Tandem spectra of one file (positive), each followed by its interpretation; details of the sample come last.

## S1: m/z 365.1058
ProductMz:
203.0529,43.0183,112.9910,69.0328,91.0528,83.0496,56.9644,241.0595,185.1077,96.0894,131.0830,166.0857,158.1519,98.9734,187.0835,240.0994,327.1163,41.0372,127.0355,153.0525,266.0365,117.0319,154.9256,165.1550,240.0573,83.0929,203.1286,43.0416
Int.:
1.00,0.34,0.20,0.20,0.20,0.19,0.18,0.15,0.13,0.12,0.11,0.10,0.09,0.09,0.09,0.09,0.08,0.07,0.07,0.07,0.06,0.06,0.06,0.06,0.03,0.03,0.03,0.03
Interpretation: Best ion formula, uncertain: C12H22NaO11+. Confidence 0.86. It comes off at 0.7 min.
Peak assignments: m/z 203.0529 C6H12NaO6+; m/z 153.0525 C6H10NaO3+; m/z 127.0355 C4H8NaO3+; m/z 91.0528 C7H7+; m/z 83.0496 C5H7O+; m/z 69.0328 C4H5O+; m/z 43.0183 C2H3O+

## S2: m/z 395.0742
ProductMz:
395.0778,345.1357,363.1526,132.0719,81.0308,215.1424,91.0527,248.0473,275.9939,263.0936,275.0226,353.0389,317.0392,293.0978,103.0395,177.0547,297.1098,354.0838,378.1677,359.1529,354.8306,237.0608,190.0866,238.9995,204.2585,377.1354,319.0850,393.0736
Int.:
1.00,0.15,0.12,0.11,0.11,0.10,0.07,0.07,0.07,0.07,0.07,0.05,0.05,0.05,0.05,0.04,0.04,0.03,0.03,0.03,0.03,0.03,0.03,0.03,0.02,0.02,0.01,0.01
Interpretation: Low-mass fragments fit 103.0395 C4H7O3+. It comes off at 0.7 min.

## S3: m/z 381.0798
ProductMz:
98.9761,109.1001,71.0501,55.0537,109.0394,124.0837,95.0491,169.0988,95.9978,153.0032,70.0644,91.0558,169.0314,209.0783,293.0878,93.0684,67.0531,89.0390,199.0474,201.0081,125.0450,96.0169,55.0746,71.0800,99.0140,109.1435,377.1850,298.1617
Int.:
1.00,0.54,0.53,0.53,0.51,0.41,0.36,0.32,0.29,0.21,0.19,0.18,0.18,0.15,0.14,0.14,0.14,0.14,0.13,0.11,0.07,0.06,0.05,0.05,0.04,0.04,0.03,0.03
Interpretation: Low-mass fragments fit 89.0390 C7H5+, 71.0501 C4H7O+, 70.0644 C4H8N+, 55.0537 C4H7+. It comes off at 0.7 min.

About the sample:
Organism: Thapsia garganica
Preparation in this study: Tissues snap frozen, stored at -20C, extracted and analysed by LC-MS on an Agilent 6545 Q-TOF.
Dataset: Thapsia Chemical Defense
Keywords: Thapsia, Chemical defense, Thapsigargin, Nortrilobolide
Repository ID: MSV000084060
